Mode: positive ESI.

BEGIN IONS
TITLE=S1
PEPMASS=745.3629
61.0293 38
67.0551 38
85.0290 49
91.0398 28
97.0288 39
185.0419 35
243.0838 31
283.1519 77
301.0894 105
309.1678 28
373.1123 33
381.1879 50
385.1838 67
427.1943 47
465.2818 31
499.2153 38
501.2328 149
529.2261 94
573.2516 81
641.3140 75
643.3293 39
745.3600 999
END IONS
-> Tentative composition C34H58NaO16+. (p = 0.59). Energy setting: 27.5.
Peaks:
  61.0293 C2H5O2+
  67.0551 C5H7+
  85.0290 C4H5O2+
  91.0398 C3H7O3+
  97.0288 C5H5O2+
  185.0419 C6H10NaO5+
  243.0838 C9H16NaO6+
  283.1519 C13H24NaO5+
  301.0894 C11H18NaO8+
  309.1678 C15H26NaO5+
  373.1123 C14H22NaO10+
  385.1838 C17H30NaO8+
  427.1943 C19H32NaO9+
  465.2818 C24H42NaO7+
  499.2153 C22H36NaO11+
  529.2261 C23H38NaO12+
  573.2516 C25H42NaO13+ loss of C9H16O3
  641.3140 C30H50NaO13+ loss of C4H8O3
  745.3600 C34H58NaO16+ (precursor)

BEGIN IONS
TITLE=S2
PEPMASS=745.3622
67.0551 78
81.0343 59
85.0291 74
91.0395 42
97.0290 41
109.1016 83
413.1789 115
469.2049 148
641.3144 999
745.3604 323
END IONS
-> Small ions: 109.1016 C8H13+, 85.0291 C4H5O2+, 81.0343 C5H5O+. Energy setting: 27.5.

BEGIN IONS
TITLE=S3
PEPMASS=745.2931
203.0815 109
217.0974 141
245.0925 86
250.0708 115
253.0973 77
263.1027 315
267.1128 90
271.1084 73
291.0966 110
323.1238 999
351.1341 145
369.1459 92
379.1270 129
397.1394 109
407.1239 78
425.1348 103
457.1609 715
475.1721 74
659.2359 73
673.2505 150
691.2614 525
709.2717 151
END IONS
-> Neutral losses: 2 H2O to 709.2717, 3 H2O to 691.2614. Energy setting: 27.5.

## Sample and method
Species named by the depositors: Calystegia hederacea
Acquired on: Q Exactive
Data set: Reference metabolome of Calystegia hederacea, several tissues, redundant spectra removed
